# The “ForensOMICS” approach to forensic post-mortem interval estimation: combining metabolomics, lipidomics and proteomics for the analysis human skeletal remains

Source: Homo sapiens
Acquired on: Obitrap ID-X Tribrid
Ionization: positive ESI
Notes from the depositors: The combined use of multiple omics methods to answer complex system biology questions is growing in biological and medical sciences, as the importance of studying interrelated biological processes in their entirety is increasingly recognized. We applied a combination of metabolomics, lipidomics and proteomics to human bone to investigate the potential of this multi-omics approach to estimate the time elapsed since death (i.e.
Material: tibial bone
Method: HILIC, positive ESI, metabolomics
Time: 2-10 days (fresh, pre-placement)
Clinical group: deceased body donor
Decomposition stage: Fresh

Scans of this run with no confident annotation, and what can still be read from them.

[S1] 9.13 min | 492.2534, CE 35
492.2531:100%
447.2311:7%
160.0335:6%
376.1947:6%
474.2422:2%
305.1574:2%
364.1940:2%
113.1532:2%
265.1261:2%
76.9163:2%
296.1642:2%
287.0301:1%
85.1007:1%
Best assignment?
Precursor loses H2O to 474.2422, CH3NO to 447.2311.

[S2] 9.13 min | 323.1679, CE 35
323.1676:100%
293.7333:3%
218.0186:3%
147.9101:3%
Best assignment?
The ion is C13H24N4NaO4+. This ion alone may not settle the call.

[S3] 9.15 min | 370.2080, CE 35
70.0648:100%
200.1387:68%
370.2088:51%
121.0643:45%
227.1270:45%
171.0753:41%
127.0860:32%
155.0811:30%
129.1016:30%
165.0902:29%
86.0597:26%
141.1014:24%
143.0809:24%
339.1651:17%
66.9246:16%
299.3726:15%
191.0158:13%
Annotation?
Precursor loses CH5N to 339.1651.
